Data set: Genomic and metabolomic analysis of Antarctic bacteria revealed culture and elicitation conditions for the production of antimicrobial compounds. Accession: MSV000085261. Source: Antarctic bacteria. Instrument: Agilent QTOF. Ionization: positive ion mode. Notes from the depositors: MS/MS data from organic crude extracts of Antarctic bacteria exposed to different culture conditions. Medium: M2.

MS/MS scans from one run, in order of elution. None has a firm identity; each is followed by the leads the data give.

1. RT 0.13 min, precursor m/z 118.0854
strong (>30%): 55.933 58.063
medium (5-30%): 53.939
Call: Composition C5H12NO2+; not identified further. A better scan would help confirm this. Some main peaks are unassigned, so the spectrum may be mixed.

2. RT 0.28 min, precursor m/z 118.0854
strong (>30%): 58.064 [C3H8N+ (C2H4O2 lost)]
medium (5-30%): 53.936 55.935 57.057 62.981 72.935
weak (<5%): 50.018
Call: Composition C5H12NO2+; not identified further. A better scan would help confirm this. (p = 0.97)

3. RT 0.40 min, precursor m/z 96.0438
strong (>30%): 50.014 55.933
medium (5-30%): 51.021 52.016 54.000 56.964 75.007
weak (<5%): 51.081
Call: Best ion formula, uncertain: C5H6NO+. Some main peaks are unassigned, so the spectrum may be mixed.

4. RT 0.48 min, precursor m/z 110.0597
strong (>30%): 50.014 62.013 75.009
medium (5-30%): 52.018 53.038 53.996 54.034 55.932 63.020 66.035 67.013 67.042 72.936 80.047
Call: Composition C6H8NO+; not identified further. A better scan would help confirm this.

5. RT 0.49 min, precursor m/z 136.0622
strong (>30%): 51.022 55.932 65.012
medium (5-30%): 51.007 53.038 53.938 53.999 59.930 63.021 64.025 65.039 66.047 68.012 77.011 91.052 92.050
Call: Composition C5H6N5+; not identified further. A better scan would help confirm this. Some main peaks are unassigned, so the spectrum may be mixed.

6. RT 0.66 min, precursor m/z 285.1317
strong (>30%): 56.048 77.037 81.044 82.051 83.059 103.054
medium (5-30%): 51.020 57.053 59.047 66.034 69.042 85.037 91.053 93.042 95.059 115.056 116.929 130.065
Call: Mass differences fit C8H13NO5 to 82.051. By mass alone: 103.054 C8H7+, 56.048 C3H6N+. No confident formula. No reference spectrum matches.

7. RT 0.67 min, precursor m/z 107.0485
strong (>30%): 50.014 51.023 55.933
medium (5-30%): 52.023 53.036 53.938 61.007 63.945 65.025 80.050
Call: Composition C7H7O+; not identified further. A better scan would help confirm this. Some main peaks are unassigned, so the spectrum may be mixed.

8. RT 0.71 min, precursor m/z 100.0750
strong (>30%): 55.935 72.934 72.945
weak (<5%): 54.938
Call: Best ion formula, uncertain: C5H10NO+. Some main peaks are unassigned, so the spectrum may be mixed.

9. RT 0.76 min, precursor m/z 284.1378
strong (>30%): 67.040 68.050 [C4H6N+] 77.039 [C6H5+] 91.053 [C7H7+] 104.047 109.075 [C6H9N2+] 118.064 [C8H8N+] 130.063 [C9H8N+] 133.049
medium (5-30%): 54.032 [C3H4N+] 65.035 78.046 80.050 [C5H6N+] 90.046 92.057 105.031 117.058 120.079 [C8H10N+]
Call: Likely formula C16H17N3O2 ([M+H]+, ion C16H18N3O2+). (p = 0.79)

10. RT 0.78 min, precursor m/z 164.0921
strong (>30%): 51.023 [C4H3+] 52.018 [C3H2N+] 52.030 65.012 [C3HN2+ (C4H9N3 lost)] 66.021 67.027
medium (5-30%): 53.012 53.023 53.038 [C4H5+] 54.020 55.030 [C2H3N2+] 68.035 77.012 [C4HN2+ (C3H9N3 lost)] 77.038 78.033 [C5H4N+ (C2H6N4 lost)] 78.041 79.026 79.042
Call: Likely formula C7H9N5 ([M+H]+, ion C7H10N5+). (p = 0.87).
Structure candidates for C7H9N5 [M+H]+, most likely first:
  6-dimethylaminopurine, CN(C)c1ncnc2nc[nH]c12 0.25
  3-ethyl-[1,2,4]triazolo[4,3-b]pyridazin-8-amine, CCc1nnc2c(N)ccnn12 0.04
  none of these 0.71

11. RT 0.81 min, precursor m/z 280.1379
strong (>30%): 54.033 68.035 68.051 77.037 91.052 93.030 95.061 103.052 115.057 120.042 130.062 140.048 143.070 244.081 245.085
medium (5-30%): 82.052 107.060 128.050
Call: By mass alone: 95.061 C5H7N2+, 68.051 C4H6N+, 54.033 C3H4N+. No confident formula. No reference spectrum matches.

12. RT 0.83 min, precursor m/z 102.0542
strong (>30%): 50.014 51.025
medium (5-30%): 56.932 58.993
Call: Best ion formula, uncertain: C4H8NO2+. (p = 0.64)

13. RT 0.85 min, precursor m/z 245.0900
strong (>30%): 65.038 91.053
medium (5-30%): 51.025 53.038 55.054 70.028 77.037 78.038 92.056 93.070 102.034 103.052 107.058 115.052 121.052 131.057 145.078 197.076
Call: By mass alone: 102.034 C7H4N+, 93.070 C7H9+, 70.028 C3H4NO+, 55.054 C4H7+. Formula candidates: C13H13N2O3+, score 0.28. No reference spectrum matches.

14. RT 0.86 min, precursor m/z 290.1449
strong (>30%): 53.001 61.994 65.036 70.028 [C3H4NO+] 91.054 [C7H7+] 95.058 [C3H8N2Na+] 105.049 107.034 115.057 118.969 120.039 121.048 128.063 131.060 [C8H7N2+] 132.081 [C9H10N+] 143.053 150.013
medium (5-30%): 56.942
Call: Best ion formula, uncertain: C13H21N3NaO3+. Another ion of the same compound would help confirm this. (p = 0.72)

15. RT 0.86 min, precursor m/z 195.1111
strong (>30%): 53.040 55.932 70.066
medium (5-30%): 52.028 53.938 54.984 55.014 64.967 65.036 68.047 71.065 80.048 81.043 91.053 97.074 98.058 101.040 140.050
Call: Composition C10H15N2O2+; not identified further. A better scan would help confirm this. Some main peaks are unassigned, so the spectrum may be mixed.

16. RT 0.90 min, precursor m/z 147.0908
strong (>30%): 51.022 [C4H3+ (C5H8N2 lost)] 77.038 [C6H5+ phenyl]
medium (5-30%): 50.015 52.029 65.036 75.024 76.017 76.027 78.041 80.046 81.046 [C4H5N2+ (C5H6 lost)] 89.038 [C7H5+ (C2H6N2 lost)] 91.054 [C7H7+ (C2H4N2 lost)] 104.046 131.058
weak (<5%): 53.037 64.014 105.047
Call: [M+H]+ of C9H10N2, probably Dimethylbenzimidazole, Cc1cc2nc[nH]c2cc1C. (p = 0.72).
Structure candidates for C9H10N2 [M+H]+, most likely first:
  Dimethylbenzimidazole, Cc1cc2nc[nH]c2cc1C 0.72
  none of these 0.28

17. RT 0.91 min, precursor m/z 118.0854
strong (>30%): 50.014 51.022 [C4H3+ (CH9NO2 lost)] 52.017 [C3H2N+ (C2H10O2 lost)] 52.023 53.035 58.066 [C3H8N+ (C2H4O2 lost)] 62.014 74.016 77.046
medium (5-30%): 51.009 53.936 57.055 63.022 65.037 [C5H5+ (2 H2O + NH3 lost)] 92.895
Call: Best ion formula, uncertain: C5H12NO2+. (p = 0.67)

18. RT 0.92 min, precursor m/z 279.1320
strong (>30%): 77.038 [C6H5+ phenyl] 131.060 [C8H7N2+] 132.067 147.090 [C9H11N2+ (*n1cnc2cc(C)c(C)cc21)]
medium (5-30%): 51.024 [C4H3+] 55.018 [C3H3O+] 65.037 [C5H5+] 71.013 [C3H3O2+] 91.054 [C7H7+] 92.052 93.068 [C7H9+] 104.049 [C7H6N+] 105.058 105.992 120.076 133.069 145.076 [C9H9N2+ (*n1cnc2cc(C)c(C)cc21)] 193.847
Call: [M+H]+ of C14H18N2O4, probably alpha-ribazole, Cc1cc2ncn(C3OC(CO)C(O)C3O)c2cc1C. Class: Nucleoside and nucleotide analogues. (p = 0.75).
Structure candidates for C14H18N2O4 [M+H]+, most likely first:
  alpha-ribazole, Cc1cc2ncn(C3OC(CO)C(O)C3O)c2cc1C 0.75
  2-(5,6-dimethylbenzimidazol-1-yl)oxane-3,4,5-triol, Cc1cc2ncn(C3OCC(O)C(O)C3O)c2cc1C 0.04
  none of these 0.21

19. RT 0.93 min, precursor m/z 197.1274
strong (>30%): 70.065 [C4H8N+]
medium (5-30%): 51.020 53.034 56.047 58.063 [C3H8N+] 63.020 67.043 71.061 [C3H7N2+] 77.037 [C6H5+] 79.058 99.024 102.032 [C7H4N+ (C3H13NO2 lost)] 114.046 115.053 [C9H7+ (CH10N2O2 lost)] 125.073 127.048 [C5H7N2O2+ (C5H10 lost)] 129.052 139.053
Call: Likely formula C10H16N2O2 ([M+H]+, ion C10H17N2O2+). (p = 0.83)

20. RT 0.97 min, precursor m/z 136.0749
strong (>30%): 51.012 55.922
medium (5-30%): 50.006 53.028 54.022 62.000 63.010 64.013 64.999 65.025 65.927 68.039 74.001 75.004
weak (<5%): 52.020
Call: Best ion formula, uncertain: C8H10NO+. A better scan would help confirm this. Some main peaks are unassigned, so the spectrum may be mixed.

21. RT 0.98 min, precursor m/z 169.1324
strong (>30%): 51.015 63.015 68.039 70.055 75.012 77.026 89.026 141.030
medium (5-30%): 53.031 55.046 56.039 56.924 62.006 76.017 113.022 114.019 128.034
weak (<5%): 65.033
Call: Best ion formula, uncertain: C9H17N2O+. Another ion of the same compound would help confirm this. Some main peaks are unassigned, so the spectrum may be mixed.

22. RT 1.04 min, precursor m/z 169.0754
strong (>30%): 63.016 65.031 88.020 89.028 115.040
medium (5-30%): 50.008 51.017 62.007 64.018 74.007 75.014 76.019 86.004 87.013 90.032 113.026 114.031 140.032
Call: Composition C11H9N2+; not identified further. A better scan would help confirm this. Some main peaks are unassigned, so the spectrum may be mixed.

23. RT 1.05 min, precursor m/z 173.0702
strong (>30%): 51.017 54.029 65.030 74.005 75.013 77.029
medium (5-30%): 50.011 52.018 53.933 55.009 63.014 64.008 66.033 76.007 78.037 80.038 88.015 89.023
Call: Composition C10H9N2O+; not identified further. A better scan would help confirm this. Some main peaks are unassigned, so the spectrum may be mixed.

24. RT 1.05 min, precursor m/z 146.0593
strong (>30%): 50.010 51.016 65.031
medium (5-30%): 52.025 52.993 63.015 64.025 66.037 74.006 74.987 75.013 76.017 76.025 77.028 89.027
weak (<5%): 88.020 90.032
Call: Composition C9H8NO+; not identified further. Some main peaks are unassigned, so the spectrum may be mixed.

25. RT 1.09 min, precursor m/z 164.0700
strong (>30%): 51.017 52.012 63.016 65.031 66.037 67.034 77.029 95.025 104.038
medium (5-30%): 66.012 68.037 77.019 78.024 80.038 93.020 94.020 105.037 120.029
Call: Best ion formula, uncertain: C9H10NO2+. A better scan would help confirm this. Some main peaks are unassigned, so the spectrum may be mixed.
